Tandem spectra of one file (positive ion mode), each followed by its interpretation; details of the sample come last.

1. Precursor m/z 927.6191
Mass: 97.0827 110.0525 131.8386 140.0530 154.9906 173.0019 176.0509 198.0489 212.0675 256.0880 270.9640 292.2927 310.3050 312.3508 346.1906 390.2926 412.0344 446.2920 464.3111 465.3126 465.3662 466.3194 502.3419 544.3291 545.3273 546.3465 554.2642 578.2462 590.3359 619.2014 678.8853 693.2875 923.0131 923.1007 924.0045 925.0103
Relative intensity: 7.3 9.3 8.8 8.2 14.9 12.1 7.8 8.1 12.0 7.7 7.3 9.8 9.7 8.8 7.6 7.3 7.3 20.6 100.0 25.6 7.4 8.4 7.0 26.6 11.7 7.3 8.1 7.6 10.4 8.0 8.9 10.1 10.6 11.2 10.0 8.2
annotation: - - - - - - - - [C6H15NO5P+] - - - - - - - - - [C23H47NO6P+] - - - - - - - [C24H46NO9P2+] [C22H46NO12P2+] - - - - - - - -
Tentative composition C46H93N2O12P2+. Another ion of the same compound would help confirm this. Retention time: 423 s.

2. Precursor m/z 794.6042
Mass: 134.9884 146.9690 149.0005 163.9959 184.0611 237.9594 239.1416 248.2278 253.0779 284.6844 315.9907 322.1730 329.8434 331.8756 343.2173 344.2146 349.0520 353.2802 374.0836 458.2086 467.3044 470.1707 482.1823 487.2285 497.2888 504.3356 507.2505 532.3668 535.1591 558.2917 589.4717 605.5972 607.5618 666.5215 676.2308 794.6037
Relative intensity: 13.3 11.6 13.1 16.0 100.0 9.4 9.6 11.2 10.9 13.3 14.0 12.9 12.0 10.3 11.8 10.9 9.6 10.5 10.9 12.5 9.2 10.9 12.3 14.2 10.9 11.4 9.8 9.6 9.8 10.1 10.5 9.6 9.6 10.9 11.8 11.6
annotation: - - [C4H6O4P+] - - - - - - - - - - - - - - [C18H42O4P+] - - - - - - [C26H44NO6P+•] [C30H49O4P+•] - - - - [C37H66O3P+] - - [C39H73NO5P+ (C7H12O2 lost)] - [C46H85NO7P+ (precursor)]
Probably PC O-38:5, C46H84NO7P, as [M+H]+. A better scan would help confirm this. Retention time: 466 s.

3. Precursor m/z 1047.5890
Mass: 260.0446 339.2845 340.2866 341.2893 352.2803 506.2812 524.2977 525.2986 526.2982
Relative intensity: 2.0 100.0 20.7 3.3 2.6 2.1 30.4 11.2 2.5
The ion is C48H93N2O18P2+. Another ion of the same compound would help confirm this. Retention time: 402 s.

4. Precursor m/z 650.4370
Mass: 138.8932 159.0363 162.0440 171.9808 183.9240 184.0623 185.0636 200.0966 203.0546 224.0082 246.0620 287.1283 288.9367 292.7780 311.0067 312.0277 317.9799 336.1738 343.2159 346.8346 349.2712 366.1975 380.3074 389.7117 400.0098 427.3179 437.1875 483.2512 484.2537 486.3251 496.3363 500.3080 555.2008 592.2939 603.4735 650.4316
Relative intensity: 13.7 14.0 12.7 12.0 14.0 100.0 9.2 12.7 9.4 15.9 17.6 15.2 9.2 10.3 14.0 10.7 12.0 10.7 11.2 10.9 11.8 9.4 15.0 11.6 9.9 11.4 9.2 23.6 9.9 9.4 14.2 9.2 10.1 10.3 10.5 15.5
Tentative composition C33H65NO9P+. A better scan would help confirm this. Retention time: 475 s.

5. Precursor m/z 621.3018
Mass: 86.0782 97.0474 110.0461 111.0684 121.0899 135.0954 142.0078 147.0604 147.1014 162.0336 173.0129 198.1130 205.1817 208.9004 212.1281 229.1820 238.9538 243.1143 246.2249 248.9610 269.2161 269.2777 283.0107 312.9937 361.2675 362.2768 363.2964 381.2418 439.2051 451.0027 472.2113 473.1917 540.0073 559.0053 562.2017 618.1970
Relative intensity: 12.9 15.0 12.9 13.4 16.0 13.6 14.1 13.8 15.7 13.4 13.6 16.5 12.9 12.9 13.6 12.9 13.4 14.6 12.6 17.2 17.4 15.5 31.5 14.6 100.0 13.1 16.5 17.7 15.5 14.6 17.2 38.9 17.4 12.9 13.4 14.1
Tentative composition C29H50O12P+. A better scan would help confirm this. Some main peaks are unassigned, so the spectrum may be mixed. Retention time: 379 s.

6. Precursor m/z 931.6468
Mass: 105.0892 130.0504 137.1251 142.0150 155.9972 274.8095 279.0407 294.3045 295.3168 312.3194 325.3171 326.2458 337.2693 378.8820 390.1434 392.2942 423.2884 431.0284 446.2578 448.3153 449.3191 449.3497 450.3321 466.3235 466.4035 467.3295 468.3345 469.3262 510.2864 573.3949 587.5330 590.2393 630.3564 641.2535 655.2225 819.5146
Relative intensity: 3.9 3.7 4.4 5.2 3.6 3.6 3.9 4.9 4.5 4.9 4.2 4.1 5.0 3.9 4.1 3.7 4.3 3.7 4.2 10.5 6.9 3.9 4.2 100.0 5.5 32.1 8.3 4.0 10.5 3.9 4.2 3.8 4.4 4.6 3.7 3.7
annotation: - - - - - - - - - - - - [C16H37N2O5+] - - - - - - - - - [C23H49NO5P+] - - - - - [C30H40NO6+] - - - [C35H53NO7P+] - - -
Tentative composition C53H92N2O9P+. A better scan would help confirm this. Retention time: 455 s.

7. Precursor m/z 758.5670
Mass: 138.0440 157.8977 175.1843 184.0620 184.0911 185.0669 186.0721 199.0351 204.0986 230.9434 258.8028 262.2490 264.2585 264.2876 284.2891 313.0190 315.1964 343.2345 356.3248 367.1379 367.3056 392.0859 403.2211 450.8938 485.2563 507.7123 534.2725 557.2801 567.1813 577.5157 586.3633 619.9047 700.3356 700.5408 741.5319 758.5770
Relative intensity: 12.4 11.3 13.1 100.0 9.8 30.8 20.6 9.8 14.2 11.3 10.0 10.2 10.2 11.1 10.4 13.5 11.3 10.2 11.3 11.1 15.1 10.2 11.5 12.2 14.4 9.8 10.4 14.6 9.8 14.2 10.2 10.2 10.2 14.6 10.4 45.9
Tentative composition C42H81NO8P+. A better scan would help confirm this. Retention time: 470 s.

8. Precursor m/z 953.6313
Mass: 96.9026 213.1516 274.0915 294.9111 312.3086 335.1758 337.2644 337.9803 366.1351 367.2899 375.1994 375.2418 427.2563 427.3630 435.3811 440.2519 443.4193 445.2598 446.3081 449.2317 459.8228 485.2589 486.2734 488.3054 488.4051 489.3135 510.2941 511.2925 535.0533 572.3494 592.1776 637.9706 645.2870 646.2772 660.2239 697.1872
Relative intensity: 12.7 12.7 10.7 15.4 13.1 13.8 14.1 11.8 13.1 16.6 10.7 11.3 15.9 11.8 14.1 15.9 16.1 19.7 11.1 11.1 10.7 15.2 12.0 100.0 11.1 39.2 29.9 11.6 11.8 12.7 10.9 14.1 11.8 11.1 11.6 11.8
annotation: - - - - - - - - - - - - - - - - - - - - - - - - - - - - - [C26H56NO8P2+] - - [C24H52N2NaO12P2+] - - -
Tentative composition C46H96N2NaO12P2+. Another ion of the same compound would help confirm this. Retention time: 456 s.

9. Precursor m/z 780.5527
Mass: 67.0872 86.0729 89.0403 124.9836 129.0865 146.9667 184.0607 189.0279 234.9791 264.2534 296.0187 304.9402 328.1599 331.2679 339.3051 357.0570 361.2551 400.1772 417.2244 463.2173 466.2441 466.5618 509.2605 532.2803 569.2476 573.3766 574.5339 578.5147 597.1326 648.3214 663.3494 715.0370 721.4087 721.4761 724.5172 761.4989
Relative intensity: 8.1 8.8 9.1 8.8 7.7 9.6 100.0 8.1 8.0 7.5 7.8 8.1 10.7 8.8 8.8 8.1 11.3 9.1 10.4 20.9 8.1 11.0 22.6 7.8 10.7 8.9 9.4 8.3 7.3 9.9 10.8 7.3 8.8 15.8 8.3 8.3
annotation: - - - - - - - - - - - - - - [C25H39+] - [C26H33O+] - - - - - - - - - - [C36H68NO4+] - - - - - [C41H70O8P+ (C3H9N lost)] - -
Tentatively the lipid PC 36:5 (C44H78NO8P, [M+H]+). A better scan would help confirm this. Retention time: 490 s.

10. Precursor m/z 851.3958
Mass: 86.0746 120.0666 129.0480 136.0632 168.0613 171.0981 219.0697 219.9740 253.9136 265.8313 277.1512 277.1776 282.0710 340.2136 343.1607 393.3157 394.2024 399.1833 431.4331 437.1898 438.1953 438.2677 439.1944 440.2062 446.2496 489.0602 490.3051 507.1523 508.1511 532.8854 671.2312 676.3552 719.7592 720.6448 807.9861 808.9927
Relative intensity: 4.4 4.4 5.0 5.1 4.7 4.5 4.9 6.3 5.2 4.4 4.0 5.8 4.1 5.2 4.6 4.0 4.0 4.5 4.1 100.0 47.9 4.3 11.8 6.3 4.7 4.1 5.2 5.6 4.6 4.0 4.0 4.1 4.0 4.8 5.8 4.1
annotation: - - - - - [C7H16NaO3+] - - - - - [C15H26NaO3+] - - [C13H27O10+] - - [C16H31O11+] - - - - - - - - - [C24H27O12+] - - - - - - - -
Tentative composition C48H60NaO12+. A better scan would help confirm this. Retention time: 365 s.

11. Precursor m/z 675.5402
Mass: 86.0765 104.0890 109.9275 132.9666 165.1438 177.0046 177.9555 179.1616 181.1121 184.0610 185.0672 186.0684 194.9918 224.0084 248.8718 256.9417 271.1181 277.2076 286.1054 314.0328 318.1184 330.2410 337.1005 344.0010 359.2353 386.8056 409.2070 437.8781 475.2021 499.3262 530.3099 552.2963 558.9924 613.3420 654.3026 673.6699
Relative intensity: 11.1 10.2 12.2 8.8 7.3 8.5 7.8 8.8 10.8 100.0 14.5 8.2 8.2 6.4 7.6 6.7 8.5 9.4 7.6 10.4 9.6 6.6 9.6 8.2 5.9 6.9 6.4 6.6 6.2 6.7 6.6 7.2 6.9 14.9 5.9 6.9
Tentative composition C37H76N2O6P+. A better scan would help confirm this. Retention time: 478 s.

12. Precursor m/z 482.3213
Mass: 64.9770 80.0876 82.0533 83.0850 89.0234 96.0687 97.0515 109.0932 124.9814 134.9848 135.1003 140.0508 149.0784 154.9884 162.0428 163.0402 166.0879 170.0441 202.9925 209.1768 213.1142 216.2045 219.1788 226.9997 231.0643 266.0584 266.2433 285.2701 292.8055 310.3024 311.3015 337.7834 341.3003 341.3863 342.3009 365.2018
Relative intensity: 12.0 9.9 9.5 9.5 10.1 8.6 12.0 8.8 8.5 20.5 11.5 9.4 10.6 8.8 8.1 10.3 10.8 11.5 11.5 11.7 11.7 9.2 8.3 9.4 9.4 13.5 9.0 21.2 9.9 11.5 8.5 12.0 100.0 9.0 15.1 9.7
Precursor loses C2H8NO4P to 341.3003. No confident formula. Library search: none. Retention time: 433 s.

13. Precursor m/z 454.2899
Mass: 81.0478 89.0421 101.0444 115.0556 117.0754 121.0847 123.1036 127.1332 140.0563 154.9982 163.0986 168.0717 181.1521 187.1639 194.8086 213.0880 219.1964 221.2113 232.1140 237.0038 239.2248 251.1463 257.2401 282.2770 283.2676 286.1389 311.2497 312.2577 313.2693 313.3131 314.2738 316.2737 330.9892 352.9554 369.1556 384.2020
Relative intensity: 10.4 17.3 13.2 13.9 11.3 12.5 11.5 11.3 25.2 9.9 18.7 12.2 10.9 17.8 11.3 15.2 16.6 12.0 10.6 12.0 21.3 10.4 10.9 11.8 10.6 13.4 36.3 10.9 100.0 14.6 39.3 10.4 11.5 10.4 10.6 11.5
Tentative composition C21H45NO7P+. A better scan would help confirm this. Retention time: 395 s.

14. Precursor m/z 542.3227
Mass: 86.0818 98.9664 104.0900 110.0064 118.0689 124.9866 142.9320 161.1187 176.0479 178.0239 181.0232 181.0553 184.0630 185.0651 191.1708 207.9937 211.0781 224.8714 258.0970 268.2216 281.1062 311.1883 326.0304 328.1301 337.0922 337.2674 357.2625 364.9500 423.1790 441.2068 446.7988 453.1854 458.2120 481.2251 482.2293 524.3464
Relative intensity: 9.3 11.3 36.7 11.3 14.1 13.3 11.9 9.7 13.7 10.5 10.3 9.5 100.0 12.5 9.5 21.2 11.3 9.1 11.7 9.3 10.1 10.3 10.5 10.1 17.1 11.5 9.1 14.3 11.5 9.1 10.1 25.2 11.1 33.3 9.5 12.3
The ion is C28H49NO7P+. A better scan would help confirm this. Some main peaks are unassigned, so the spectrum may be mixed. Retention time: 377 s.

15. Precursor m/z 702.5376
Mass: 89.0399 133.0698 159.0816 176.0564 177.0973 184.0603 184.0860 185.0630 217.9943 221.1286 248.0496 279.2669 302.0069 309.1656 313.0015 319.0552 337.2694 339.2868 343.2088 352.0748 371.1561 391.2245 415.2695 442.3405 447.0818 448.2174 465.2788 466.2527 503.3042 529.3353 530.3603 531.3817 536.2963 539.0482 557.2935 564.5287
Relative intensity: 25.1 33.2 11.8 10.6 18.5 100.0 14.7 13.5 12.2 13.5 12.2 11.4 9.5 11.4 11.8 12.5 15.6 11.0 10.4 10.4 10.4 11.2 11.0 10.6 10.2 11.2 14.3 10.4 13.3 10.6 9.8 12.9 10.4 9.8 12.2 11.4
Tentative composition C39H77NO7P+. A better scan would help confirm this. Retention time: 465 s.

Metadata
Source: Homo sapiens
Acquired on: maXis
Run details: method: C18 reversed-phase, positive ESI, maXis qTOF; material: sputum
Study: Cross Sectional CF Sputum Samples
